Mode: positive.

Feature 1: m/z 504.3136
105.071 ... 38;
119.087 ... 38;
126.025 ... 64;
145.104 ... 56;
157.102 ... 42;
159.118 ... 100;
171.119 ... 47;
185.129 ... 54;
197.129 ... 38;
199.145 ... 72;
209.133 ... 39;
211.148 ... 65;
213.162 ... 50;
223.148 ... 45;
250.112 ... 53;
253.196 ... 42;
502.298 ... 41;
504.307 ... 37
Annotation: Tentative composition C29H46NO4S+. Observed at 4.4 min.
Fragment ions: 253.196: C19H25+; 250.112: C10H20NO4S+; 223.148: C17H19+; 211.148: C16H19+; 209.133: C16H17+; 171.119: C10H19S+; 159.118: C12H15+; 157.102: C12H13+; 145.104: C8H17S+; 119.087: C9H11+; 105.071: C8H9+

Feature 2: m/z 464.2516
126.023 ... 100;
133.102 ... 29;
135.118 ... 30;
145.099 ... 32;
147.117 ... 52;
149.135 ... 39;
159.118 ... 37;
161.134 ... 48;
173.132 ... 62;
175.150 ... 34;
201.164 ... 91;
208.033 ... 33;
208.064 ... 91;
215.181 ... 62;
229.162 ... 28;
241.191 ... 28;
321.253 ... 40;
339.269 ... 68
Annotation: By mass alone: 159.118 C12H15+, 147.117 C11H15+, 135.118 C10H15+. Observed at 5.3 min.

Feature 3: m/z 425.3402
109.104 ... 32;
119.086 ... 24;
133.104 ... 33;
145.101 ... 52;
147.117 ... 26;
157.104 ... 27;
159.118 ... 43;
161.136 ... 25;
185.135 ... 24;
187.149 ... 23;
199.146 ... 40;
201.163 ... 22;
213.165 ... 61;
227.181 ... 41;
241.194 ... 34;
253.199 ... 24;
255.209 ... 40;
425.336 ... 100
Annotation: By mass alone: 147.117 C11H15+. Observed at 5.3 min.

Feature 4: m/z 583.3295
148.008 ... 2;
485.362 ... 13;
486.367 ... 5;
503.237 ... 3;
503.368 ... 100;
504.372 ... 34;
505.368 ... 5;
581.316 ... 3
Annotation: Tentative composition C29H52NaO8S+. Likely class: Steroids and steroid derivatives. Observed at 5.6 min.
Fragment ions: 503.368: C29H52NaO5+ (loss of SO3); 485.362: C29H50NaO4+ (loss of H2O4S)

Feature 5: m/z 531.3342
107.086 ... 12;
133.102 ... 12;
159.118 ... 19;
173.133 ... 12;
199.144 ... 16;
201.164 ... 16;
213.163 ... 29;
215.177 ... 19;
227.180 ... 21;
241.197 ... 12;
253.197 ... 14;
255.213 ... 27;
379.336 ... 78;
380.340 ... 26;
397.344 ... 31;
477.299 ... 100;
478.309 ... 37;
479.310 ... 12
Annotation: The ion is C28H51O7S+. Observed at 5.7 min.

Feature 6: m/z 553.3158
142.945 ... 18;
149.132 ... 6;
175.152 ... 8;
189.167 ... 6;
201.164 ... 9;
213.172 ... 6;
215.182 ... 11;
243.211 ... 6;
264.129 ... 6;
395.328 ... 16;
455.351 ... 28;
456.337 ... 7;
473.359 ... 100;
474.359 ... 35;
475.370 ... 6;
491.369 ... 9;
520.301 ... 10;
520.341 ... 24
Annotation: Likely formula C28H50O7S ([M+Na]+, ion C28H50NaO7S+). Likely class: Steroids and steroid derivatives. Observed at 5.7 min.
Fragment ions: 473.359: C28H50NaO4+ (loss of SO3); 455.351: C28H48NaO3+ (loss of H2O4S); 395.328: C26H44NaO+; 189.167: C11H25S+; 175.152: C10H23S+

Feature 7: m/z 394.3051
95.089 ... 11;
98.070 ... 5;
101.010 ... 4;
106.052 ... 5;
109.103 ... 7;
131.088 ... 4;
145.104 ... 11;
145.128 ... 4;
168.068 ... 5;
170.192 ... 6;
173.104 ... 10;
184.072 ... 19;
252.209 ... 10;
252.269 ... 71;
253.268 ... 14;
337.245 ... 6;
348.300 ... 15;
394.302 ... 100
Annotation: Formula candidates: C22H40N3O3+ (score 0.75, explains 65%). The first would be C22H39N3O3 as [M+H]+. Under C22H40N3O3+: fragments: 348.300 C21H38N3O+, 252.269 C17H34N+, 252.209 C14H26N3O+, 184.072 C7H10N3O3+, 170.192 C11H24N+, 109.103 C8H13+, 106.052 C3H8NO3+, 98.070 C4H8N3+. Precursor loses CH2O2 to 348.300. Observed at 5.8 min.

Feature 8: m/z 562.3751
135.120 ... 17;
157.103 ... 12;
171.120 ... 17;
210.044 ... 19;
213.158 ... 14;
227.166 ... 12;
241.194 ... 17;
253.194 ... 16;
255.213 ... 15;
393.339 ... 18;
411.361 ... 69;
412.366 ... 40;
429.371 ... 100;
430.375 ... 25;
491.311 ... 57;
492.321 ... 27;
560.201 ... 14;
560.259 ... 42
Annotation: Tentative composition C29H56NO7S+. This scan alone may not settle the call. Observed at 6.1 min.

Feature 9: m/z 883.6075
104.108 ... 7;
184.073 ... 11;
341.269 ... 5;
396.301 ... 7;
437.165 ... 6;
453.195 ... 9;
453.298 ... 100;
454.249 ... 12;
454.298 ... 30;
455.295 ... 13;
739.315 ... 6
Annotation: Tentative composition C54H84NaO8+. Another ion of the same compound would help confirm this. Observed at 6.2 min.
Fragment ions: 453.195: C26H29O7+; 437.165: C25H25O7+

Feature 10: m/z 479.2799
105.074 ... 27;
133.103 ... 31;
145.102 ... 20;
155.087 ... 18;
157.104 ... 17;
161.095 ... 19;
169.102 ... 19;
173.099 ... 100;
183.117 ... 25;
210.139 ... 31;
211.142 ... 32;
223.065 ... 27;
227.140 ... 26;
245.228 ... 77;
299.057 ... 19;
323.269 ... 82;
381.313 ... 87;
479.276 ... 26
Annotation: By mass alone: 169.102 C13H13+, 145.102 C11H13+. Observed at 7.1 min.

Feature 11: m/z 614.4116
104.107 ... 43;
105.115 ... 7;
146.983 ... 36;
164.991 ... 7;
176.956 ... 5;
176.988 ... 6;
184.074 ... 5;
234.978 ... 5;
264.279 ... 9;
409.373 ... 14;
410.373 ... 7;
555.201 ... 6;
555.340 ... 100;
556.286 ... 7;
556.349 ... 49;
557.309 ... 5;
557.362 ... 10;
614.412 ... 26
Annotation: Probably LPC 23:1, C31H62NO7P, as [M+Na]+. Observed at 7.3 min.
Fragment ions: 614.412: precursor; 557.362: C28H55NaO7P+ (loss of C3H7N); 555.340: C28H53NaO7P+ (loss of C3H9N); 176.956: C2H3NaO6P+; 164.991: C2H7NaO5P+; 104.107: C5H14NO+

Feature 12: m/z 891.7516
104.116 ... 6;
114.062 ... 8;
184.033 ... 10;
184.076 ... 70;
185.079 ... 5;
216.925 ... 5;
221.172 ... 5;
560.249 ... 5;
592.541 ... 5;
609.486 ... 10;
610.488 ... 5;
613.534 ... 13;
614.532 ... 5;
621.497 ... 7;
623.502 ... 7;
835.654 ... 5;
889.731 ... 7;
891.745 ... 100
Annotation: Likely formula C50H100NO8P ([M+NH4]+, ion C50H104N2O8P+). Observed at 9.2 min.
Fragment ions: 891.745: precursor; 623.502: C34H72O7P+; 621.497: C33H70N2O6P+; 613.534: C37H74O4P+; 609.486: C33H70O7P+; 592.541: C34H75NO4P+; 184.076: C12H10NO+

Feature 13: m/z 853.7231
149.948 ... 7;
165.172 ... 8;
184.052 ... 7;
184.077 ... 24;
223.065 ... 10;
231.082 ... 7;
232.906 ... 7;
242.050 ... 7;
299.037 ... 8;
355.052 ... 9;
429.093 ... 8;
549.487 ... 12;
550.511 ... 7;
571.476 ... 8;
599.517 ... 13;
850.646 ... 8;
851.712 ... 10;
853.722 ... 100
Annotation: Tentative composition C55H97O6+. This scan alone may not settle the call. Observed at 9.2 min.

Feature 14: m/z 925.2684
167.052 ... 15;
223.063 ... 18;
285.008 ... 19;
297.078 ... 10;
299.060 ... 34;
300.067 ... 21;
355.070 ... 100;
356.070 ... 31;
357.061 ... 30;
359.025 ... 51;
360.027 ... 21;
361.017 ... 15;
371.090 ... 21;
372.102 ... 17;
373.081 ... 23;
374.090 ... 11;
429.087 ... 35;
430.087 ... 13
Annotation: Reads as siloxane background ion. This scan alone may not settle the call. Observed at 9.7 min.

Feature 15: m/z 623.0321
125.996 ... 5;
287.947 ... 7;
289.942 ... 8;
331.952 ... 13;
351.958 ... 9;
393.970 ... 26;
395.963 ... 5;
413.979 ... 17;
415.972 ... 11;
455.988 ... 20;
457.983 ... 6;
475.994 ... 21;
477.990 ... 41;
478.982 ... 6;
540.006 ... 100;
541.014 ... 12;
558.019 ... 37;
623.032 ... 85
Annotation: Formula candidates: C21H19O22+ (score 0.09, explains 100%). Observed at 13.0 min.

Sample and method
Source given for the study: animalia
Mass spectrometer: maXis
Preparation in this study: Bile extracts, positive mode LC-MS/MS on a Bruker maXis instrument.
Method: positive mode LC-MS/MS, maXis
Material: bile
Study: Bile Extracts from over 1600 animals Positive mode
